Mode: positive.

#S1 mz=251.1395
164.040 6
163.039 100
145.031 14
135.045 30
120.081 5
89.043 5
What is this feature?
[M+H]+ of C13H18N2O3, probably Caffeoyl putrescin, NCCCCNC(=O)C=Cc1ccc(O)c(O)c1. (p = 0.87). Observed at 49 s.
Fragment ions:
  163.039 C9H7O3+ caffeoyl acylium
  135.045 C8H7O2+ (piece *C=Cc1ccc(O)c(O)c1)
  120.081 C8H10N+ loss of C5H9NO3
Structure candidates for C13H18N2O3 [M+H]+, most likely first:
  Caffeoyl putrescin, NCCCCNC(=O)C=Cc1ccc(O)c(O)c1, p=0.87
  other, p=0.13

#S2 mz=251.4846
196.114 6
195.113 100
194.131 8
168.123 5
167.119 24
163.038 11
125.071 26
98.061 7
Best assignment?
No confident formula. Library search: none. Observed at 30 s.

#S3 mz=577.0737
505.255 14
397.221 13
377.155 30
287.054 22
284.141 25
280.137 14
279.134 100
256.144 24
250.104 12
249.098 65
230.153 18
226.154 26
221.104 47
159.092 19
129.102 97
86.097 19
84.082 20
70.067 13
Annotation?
Small ions: 159.092 C10H11N2+, 129.102 C6H13N2O+, 86.097 C5H12N+. No confident formula. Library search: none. Observed at 229 s.

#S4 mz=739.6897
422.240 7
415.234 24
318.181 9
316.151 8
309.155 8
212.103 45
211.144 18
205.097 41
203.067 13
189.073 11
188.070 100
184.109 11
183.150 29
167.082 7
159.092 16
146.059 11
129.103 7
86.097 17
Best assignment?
Small ions: 159.092 C10H11N2+, 129.103 C6H13N2O+, 86.097 C5H12N+. No confident formula. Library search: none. Observed at 267 s.

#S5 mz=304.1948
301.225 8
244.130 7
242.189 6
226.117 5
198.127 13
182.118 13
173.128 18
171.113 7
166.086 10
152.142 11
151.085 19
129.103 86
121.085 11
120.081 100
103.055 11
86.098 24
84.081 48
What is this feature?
Small ions: 84.081 C5H10N+. No confident formula. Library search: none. Observed at 233 s.

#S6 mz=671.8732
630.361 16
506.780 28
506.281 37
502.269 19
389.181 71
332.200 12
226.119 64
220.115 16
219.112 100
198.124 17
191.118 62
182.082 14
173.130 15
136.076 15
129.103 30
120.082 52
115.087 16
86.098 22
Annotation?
Small ions: 136.076 C8H10NO+, 129.103 C6H13N2O+, 120.082 C8H10N+, 115.087 C5H11N2O+. No confident formula. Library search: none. Observed at 268 s.

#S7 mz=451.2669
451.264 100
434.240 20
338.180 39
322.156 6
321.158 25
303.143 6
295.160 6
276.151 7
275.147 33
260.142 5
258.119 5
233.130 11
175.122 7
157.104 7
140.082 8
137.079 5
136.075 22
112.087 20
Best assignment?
Losses from the precursor: NH3 to 434.240. Small ions: 140.082 C6H10N3O+, 112.087 C5H10N3+. No confident formula. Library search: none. Observed at 192 s.

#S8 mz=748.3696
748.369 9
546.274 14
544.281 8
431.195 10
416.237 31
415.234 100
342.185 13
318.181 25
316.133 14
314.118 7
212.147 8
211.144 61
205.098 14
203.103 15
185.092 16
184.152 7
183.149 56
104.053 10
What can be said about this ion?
[M+H]+ of C35H53N7O9S; a weak lead is CSCCC(NC(=O)C(NC(=O)C(N)C(C)O)C(C)O)C(=O)N1CCCC1C(=O)NC(CC(C)C)C(=O)NC(Cc1c[nH]c2ccccc12)C(=O)O or something close to it. (p = 0.56). Observed at 265 s.
Fragment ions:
  748.369 C35H54N7O9S+ precursor
  318.181 C17H24N3O3+
  211.144 C11H19N2O2+
  205.098 C11H13N2O2+
  203.103 C8H15N2O4+
  185.092 C8H13N2O3+
  183.149 C10H19N2O+
  104.053 C4H10NS+
Structure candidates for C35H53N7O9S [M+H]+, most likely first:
  CSCCC(NC(=O)C(NC(=O)C(N)C(C)O)C(C)O)C(=O)N1CCCC1C(=O)NC(CC(C)C)C(=O)NC(Cc1c[nH]c2ccccc12)C(=O)O, p=0.56
  CCC(C)C(NC(=O)C1CCCN1C(=O)C(CCSC)NC(=O)C(NC(=O)C(N)C(C)O)C(C)O)C(=O)NC(Cc1c[nH]c2ccccc12)C(=O)O (in silico), p=0.05
  other, p=0.39

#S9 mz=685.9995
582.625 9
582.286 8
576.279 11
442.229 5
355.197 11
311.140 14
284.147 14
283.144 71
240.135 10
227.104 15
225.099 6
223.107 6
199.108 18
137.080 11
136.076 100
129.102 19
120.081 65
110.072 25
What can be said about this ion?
Small ions: 136.076 C8H10NO+, 129.102 C6H13N2O+, 120.081 C8H10N+. No confident formula. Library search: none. Observed at 231 s.

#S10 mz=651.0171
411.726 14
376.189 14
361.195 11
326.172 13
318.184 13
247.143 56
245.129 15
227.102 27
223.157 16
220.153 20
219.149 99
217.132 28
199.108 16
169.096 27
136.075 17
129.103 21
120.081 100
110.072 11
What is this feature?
Small ions: 129.103 C6H13N2O+, 120.081 C8H10N+. No confident formula. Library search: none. Observed at 269 s.

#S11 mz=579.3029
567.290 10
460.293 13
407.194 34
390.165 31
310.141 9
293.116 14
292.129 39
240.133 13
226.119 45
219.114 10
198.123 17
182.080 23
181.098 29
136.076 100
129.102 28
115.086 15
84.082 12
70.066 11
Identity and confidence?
Small ions: 136.076 C8H10NO+. No confident formula. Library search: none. Observed at 238 s.

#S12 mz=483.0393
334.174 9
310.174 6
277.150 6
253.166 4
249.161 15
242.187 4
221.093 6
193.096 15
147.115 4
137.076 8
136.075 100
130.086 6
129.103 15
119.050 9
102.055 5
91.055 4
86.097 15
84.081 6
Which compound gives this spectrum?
Small ions: 130.086 C6H12NO2+, 129.103 C6H13N2O+, 102.055 C4H8NO2+, 86.097 C5H12N+, 84.081 C5H10N+. No confident formula. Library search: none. Observed at 260 s.

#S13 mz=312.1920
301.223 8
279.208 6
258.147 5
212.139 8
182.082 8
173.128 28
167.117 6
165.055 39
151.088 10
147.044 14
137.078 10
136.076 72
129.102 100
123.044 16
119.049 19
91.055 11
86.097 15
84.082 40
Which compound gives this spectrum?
Tentative composition C15H26N3O4+. (p = 0.65). Observed at 182 s.
Fragment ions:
  212.139 C10H18N3O2+ loss of C5H8O2
  182.082 C9H12NO3+ loss of C6H14N2O
  173.128 C8H17N2O2+ loss of C7H9NO2
  167.117 C9H15N2O+ loss of C6H11NO3
  165.055 C9H9O3+ loss of C6H17N3O
  151.088 C8H11N2O+ loss of C7H15NO3
  147.044 C9H7O2+ loss of C6H19N3O2
  136.076 C8H10NO+ loss of C7H16N2O3
  129.102 C6H13N2O+ loss of C9H13NO3
  123.044 C7H7O2+ loss of C8H19N3O2
  119.049 C8H7O+ loss of C7H19N3O3
  91.055 C7H7+
  86.097 C5H12N+
  84.082 C5H10N+
Structure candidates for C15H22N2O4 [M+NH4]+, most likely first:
  2-(6-aminohexanoylamino)-3-(4-hydroxyphenyl)propanoic acid, NCCCCCC(=O)NC(Cc1ccc(O)cc1)C(=O)O, p=0.08
  Ile-Tyr, CCC(C)C(N)C(=O)NC(Cc1ccc(O)cc1)C(=O)O, p=0.04
  H-Leu-Tyr-OH, CC(C)CC(N)C(=O)NC(Cc1ccc(O)cc1)C(=O)O, p=0.04
  other, p=0.84

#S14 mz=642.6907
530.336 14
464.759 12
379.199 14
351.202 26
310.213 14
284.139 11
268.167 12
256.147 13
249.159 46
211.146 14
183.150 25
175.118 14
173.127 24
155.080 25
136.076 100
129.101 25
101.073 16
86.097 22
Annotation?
Small ions: 136.076 C8H10NO+, 86.097 C5H12N+. No confident formula. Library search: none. Observed at 258 s.

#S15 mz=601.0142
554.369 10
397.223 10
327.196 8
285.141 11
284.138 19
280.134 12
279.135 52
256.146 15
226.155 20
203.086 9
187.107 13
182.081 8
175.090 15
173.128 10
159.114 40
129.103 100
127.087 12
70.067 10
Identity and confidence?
Small ions: 129.103 C6H13N2O+, 127.087 C6H11N2O+. No confident formula. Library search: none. Observed at 235 s.

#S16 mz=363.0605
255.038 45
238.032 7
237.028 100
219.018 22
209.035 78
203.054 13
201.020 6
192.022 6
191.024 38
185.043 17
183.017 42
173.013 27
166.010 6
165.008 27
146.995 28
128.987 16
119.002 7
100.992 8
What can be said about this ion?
Likely metal adduct ion. (p = 0.80). Observed at 39 s.

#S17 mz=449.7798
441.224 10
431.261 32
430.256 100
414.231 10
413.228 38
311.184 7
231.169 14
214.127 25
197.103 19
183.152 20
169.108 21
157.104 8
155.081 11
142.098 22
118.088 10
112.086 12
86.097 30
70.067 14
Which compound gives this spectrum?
Small ions: 169.108 C7H13N4O+, 142.098 C6H12N3O+, 86.097 C5H12N+. No confident formula. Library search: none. Observed at 265 s.

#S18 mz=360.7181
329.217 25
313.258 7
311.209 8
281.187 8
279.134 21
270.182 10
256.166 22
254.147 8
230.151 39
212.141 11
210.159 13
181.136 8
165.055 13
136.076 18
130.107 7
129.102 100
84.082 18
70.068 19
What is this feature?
Small ions: 136.076 C8H10NO+, 129.102 C6H13N2O+. No confident formula. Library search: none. Observed at 208 s.

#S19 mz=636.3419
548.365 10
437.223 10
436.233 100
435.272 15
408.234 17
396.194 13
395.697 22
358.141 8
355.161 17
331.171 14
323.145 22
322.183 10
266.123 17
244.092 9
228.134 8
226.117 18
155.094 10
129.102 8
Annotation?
Small ions: 129.102 C6H13N2O+. No confident formula. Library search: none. Observed at 269 s.

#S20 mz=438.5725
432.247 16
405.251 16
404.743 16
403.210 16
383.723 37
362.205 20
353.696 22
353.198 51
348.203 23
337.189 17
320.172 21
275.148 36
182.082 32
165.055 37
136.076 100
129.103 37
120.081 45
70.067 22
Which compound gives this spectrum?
Small ions: 136.076 C8H10NO+, 129.103 C6H13N2O+, 120.081 C8H10N+. No confident formula. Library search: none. Observed at 226 s.

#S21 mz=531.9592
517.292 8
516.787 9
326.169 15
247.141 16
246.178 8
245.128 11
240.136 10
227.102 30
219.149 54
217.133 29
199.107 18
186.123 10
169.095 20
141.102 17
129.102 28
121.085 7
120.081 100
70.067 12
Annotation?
Small ions: 129.102 C6H13N2O+, 120.081 C8H10N+. No confident formula. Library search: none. Observed at 263 s.

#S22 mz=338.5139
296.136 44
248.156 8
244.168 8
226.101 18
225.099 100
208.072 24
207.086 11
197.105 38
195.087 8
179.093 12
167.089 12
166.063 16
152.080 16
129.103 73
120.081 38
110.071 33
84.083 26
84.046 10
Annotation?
Small ions: 129.103 C6H13N2O+, 120.081 C8H10N+. No confident formula. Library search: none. Observed at 197 s.

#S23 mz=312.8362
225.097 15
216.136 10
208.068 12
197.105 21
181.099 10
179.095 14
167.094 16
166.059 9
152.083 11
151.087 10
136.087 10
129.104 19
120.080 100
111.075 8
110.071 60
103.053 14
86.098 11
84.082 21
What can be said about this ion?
No confident formula. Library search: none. Observed at 226 s.

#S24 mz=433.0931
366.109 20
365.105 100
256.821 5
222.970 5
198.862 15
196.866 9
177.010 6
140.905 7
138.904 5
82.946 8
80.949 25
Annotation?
Candidate ion formulas, none certain: C16H26KO9S+ 0.10. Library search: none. Observed at 18 s.

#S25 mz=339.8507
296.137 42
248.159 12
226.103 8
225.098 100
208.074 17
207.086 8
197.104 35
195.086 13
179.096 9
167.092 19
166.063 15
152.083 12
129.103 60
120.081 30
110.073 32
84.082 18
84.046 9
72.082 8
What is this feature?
Small ions: 129.103 C6H13N2O+, 120.081 C8H10N+. No confident formula. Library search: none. Observed at 196 s.

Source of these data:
Source given for the study: food fermentation metagenome
MS platform: maXis
Study design: Global FoodOmics study of food samples including chocolate, tea, egg, dairy and others from a plate of fermented or ethanol-extracted foods. Runs are different food items analysed by LC-MS/MS, plus solvent blanks and standards. The design is a survey of food types rather than a treatment comparison.
Extract: ethanol
Method: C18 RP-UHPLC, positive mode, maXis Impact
Dataset: GFOP - Food - Plate6 chocolate tea egg
